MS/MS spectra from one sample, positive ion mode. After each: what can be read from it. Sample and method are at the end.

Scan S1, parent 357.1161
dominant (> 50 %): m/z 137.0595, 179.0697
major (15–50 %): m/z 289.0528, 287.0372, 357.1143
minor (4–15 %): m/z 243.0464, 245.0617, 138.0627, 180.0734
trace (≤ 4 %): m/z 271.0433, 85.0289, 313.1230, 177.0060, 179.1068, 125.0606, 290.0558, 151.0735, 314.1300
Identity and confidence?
Ion formula probably C14H22NaO9+. This ion alone may not settle the call. Retention 189 s.
Assigned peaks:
- 357.1143: C14H22NaO9+ precursor
- 289.0528: C9H14NaO9+ (C5H8 lost)
- 287.0372: C9H12NaO9+ (C5H10 lost)
- 243.0464: C8H12NaO7+
- 179.0697: C10H11O3+
- 137.0595: C8H9O2+

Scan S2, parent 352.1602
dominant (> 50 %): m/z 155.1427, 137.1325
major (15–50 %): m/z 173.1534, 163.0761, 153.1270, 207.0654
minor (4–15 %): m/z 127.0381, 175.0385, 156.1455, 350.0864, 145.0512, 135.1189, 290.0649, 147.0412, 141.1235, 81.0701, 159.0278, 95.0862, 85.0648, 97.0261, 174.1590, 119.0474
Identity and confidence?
Ion formula probably C14H26NO9+. This scan alone may not settle the call. Retention 191 s.
Structure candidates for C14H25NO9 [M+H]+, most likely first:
- COC1OC(COC(=O)CNC(=O)OC(C)(C)C)C(O)C(O)C1O 14%
- other 86%
Assigned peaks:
- 207.0654: C11H11O4+
- 175.0385: C10H7O3+
- 173.1534: C10H21O2+
- 163.0761: C10H11O2+
- 159.0278: C6H7O5+
- 155.1427: C10H19O+
- 153.1270: C10H17O+
- 145.0512: C9H7NO+•
- 137.1325: C10H17+
- 127.0381: C6H7O3+
- 95.0862: C7H11+
- 85.0648: C5H9O+
- 81.0701: C6H9+

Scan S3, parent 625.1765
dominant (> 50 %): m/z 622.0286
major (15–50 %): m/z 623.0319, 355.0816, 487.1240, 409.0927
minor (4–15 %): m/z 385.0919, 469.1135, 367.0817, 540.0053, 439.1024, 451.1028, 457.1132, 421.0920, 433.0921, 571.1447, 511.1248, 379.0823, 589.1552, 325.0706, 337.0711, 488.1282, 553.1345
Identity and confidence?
Composition C28H33O16+; not identified further. Some main peaks are unassigned, so the spectrum may be mixed. Retention 210 s.

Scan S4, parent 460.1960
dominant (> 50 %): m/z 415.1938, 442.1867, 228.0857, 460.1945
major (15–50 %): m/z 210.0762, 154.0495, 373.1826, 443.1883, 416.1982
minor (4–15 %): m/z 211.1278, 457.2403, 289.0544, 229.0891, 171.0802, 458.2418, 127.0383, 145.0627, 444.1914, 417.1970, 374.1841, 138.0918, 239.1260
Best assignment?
Ion formula probably C24H30NO8+. Retention 214 s.
Assigned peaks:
- 460.1945: C24H30NO8+ precursor
- 442.1867: C24H28NO7+ (H2O lost)
- 228.0857: C10H14NO5+
- 210.0762: C10H12NO4+
- 171.0802: C12H11O+
- 154.0495: C7H8NO3+
- 138.0918: C8H12NO+
- 127.0383: C6H7O3+

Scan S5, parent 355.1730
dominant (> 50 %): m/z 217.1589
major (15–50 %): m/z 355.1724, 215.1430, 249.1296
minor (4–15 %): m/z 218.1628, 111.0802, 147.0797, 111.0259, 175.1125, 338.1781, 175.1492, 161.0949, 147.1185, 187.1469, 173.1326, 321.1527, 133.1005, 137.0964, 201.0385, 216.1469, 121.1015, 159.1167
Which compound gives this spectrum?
C16H28NaO7+; most likely C16H28O7 as [M+Na]+. No structure assigned. This scan alone may not settle the call. Retention 216 s.
Assigned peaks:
- 355.1724: C16H28NaO7+ precursor
- 217.1589: C15H21O+
- 215.1430: C15H19O+
- 201.0385: C8H9O6+
- 175.1125: C12H15O+
- 173.1326: C13H17+
- 159.1167: C12H15+
- 147.0797: C10H11O+
- 137.0964: C9H13O+
- 133.1005: C10H13+
- 121.1015: C9H13+
- 111.0802: C7H11O+

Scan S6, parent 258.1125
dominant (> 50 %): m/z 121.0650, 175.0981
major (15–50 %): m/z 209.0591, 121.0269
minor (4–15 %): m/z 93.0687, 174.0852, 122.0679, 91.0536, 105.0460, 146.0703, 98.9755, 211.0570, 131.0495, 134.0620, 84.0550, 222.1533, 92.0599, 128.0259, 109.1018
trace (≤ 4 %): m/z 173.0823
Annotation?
C15H16NO3+; most likely C15H15NO3 as [M+H]+. No structure assigned. Retention 217 s.
Structure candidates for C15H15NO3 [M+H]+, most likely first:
- 4-hydroxy-N-[(4-methoxyphenyl)methyl]benzamide, COc1ccc(CNC(=O)c2ccc(O)cc2)cc1 13%
- 4-hydroxy-N-[2-(4-hydroxyphenyl)ethyl]benzamide, O=C(NCCc1ccc(O)cc1)c1ccc(O)cc1 6%
- n-(2-hydroxybenzoyl) tyramine, O=C(NCCc1ccc(O)cc1)c1ccccc1O 4%
- other 77%
Assigned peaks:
- 209.0591: C14H9O2+ (CH7NO lost)
- 175.0981: C11H13NO+•
- 131.0495: C9H7O+
- 121.0650: C8H9O+
- 91.0536: C7H7+

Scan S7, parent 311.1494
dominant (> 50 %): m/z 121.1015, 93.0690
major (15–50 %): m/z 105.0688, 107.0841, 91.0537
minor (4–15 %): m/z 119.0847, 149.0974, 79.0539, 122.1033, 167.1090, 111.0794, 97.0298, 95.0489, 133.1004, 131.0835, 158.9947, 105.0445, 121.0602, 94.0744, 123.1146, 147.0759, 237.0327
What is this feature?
Ion formula probably C16H23O6+. This ion alone may not settle the call. Retention 218 s.
Assigned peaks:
- 133.1004: C10H13+
- 121.1015: C9H13+
- 119.0847: C9H11+
- 111.0794: C7H11O+
- 105.0688: C8H9+
- 95.0489: C6H7O+
- 93.0690: C7H9+
- 91.0537: C7H7+
- 79.0539: C6H7+

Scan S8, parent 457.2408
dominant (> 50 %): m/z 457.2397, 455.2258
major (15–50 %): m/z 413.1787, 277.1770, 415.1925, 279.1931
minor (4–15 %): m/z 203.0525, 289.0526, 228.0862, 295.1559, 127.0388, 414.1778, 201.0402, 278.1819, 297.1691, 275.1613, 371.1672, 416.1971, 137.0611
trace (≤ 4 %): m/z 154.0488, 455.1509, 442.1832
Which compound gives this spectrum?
C21H38NaO9+; most likely C21H38O9 as [M+Na]+. No structure assigned. Retention 219 s.
Assigned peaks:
- 457.2397: C21H38NaO9+ precursor
- 415.1925: C18H32NaO9+ (C3H6 lost)
- 413.1787: C18H30NaO9+ (C3H8 lost)
- 371.1672: C16H28NaO8+ (C5H10O lost)
- 297.1691: C16H25O5+
- 289.0526: C9H14NaO9+
- 279.1931: C15H28NaO3+
- 277.1770: C15H26NaO3+
- 275.1613: C15H24NaO3+
- 203.0525: C6H12NaO6+
- 127.0388: C6H7O3+

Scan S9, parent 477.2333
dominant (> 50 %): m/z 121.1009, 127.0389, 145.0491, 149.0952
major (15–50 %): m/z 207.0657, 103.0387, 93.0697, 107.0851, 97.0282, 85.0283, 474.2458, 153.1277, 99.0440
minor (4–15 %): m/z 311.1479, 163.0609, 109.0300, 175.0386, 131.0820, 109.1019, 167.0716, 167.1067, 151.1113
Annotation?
C22H37O11+; most likely C22H36O11 as [M+H]+. No structure assigned. Retention 219 s.
Assigned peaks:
- 311.1479: C16H23O6+
- 207.0657: C11H11O4+
- 175.0386: C10H7O3+
- 167.1067: C10H15O2+
- 163.0609: C6H11O5+
- 153.1277: C10H17O+
- 151.1113: C10H15O+
- 149.0952: C10H13O+
- 145.0491: C6H9O4+
- 127.0389: C6H7O3+
- 121.1009: C9H13+
- 109.1019: C8H13+
- 107.0851: C8H11+
- 103.0387: C4H7O3+
- 99.0440: C5H7O2+
- 97.0282: C5H5O2+
- 93.0697: C7H9+
- 85.0283: C4H5O2+

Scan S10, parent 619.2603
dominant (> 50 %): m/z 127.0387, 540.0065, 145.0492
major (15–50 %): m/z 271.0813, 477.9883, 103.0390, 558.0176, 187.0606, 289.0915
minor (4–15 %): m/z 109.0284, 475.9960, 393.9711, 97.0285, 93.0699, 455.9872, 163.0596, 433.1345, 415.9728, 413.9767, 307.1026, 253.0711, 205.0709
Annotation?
C28H43O15+; most likely C28H42O15 as [M+H]+. No structure assigned. Retention 224 s.
Assigned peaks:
- 433.1345: C18H25O12+
- 307.1026: C12H19O9+
- 289.0915: C12H17O8+
- 271.0813: C12H15O7+
- 253.0711: C12H13O6+
- 205.0709: C8H13O6+
- 187.0606: C8H11O5+
- 163.0596: C6H11O5+
- 145.0492: C6H9O4+
- 127.0387: C6H7O3+
- 109.0284: C6H5O2+
- 103.0390: C4H7O3+
- 97.0285: C5H5O2+
- 93.0699: C7H9+

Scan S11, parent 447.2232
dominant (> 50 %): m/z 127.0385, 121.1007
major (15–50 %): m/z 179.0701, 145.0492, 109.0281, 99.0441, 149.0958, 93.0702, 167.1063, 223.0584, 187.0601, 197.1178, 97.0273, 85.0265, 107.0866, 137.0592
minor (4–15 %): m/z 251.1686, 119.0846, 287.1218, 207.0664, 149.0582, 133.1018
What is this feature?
C21H35O10+; most likely C21H34O10 as [M+H]+. No structure assigned. Retention 232 s.
Assigned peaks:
- 197.1178: C11H17O3+
- 187.0601: C8H11O5+
- 179.0701: C10H11O3+
- 167.1063: C10H15O2+
- 149.0958: C10H13O+
- 145.0492: C6H9O4+
- 137.0592: C8H9O2+
- 133.1018: C10H13+
- 127.0385: C6H7O3+
- 121.1007: C9H13+
- 119.0846: C9H11+
- 109.0281: C6H5O2+
- 99.0441: C5H7O2+
- 93.0702: C7H9+

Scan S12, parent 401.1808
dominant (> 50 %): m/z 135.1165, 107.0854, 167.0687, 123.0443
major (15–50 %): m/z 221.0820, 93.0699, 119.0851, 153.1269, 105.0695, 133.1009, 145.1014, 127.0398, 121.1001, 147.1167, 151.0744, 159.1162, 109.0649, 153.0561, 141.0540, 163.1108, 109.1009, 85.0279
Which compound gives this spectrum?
C19H29O9+; most likely C19H28O9 as [M+H]+. No structure assigned. Retention 233 s.
Assigned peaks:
- 163.1108: C11H15O+
- 159.1162: C12H15+
- 153.1269: C10H17O+
- 151.0744: C9H11O2+
- 147.1167: C11H15+
- 145.1014: C11H13+
- 141.0540: C7H9O3+
- 135.1165: C10H15+
- 133.1009: C10H13+
- 127.0398: C6H7O3+
- 123.0443: C7H7O2+
- 121.1001: C9H13+
- 119.0851: C9H11+
- 109.1009: C8H13+
- 109.0649: C7H9O+
- 107.0854: C8H11+
- 105.0695: C8H9+
- 93.0699: C7H9+
- 85.0279: C4H5O2+

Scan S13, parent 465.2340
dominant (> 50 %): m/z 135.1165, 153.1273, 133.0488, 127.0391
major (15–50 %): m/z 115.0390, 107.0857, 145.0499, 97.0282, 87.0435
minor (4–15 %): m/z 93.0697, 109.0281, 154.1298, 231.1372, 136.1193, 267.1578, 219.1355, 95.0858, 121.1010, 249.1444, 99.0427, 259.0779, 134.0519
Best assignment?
C21H37O11+; most likely C21H36O11 as [M+H]+. No structure assigned. Retention 236 s.
Assigned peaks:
- 267.1578: C15H23O4+
- 231.1372: C15H19O2+
- 153.1273: C10H17O+
- 145.0499: C6H9O4+
- 135.1165: C10H15+
- 133.0488: C5H9O4+
- 127.0391: C6H7O3+
- 121.1010: C9H13+
- 115.0390: C5H7O3+
- 109.0281: C6H5O2+
- 107.0857: C8H11+
- 97.0282: C5H5O2+
- 95.0858: C7H11+
- 93.0697: C7H9+
- 87.0435: C4H7O2+

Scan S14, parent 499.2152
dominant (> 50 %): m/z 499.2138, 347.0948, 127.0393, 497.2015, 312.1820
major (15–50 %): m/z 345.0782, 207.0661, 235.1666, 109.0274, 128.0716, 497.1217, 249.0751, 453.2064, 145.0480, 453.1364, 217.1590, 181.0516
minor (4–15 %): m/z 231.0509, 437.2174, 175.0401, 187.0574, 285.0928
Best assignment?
Ion formula probably C22H36NaO11+. Retention 241 s.
Assigned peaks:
- 499.2138: C22H36NaO11+ precursor
- 347.0948: C12H20NaO10+
- 345.0782: C12H18NaO10+
- 249.0751: C13H13O5+
- 235.1666: C13H24NaO2+
- 217.1590: C15H21O+
- 187.0574: C6H12NaO5+
- 145.0480: C4H10NaO4+
- 127.0393: C6H7O3+
- 109.0274: C6H5O2+

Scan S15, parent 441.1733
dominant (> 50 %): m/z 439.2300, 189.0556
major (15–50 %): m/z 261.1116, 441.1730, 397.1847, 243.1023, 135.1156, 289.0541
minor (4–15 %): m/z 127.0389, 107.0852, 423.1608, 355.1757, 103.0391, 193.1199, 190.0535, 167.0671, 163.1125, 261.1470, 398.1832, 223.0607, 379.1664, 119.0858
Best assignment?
Composition C19H30NaO10+; not identified further. This scan alone may not settle the call. Retention 243 s.

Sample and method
Source given for the study: food metagenome
Acquired on: maXis
Sample: method: dilution 1x; extract: ethanol
Title: GFOP - Food - Plate16 fruit/veg
MassIVE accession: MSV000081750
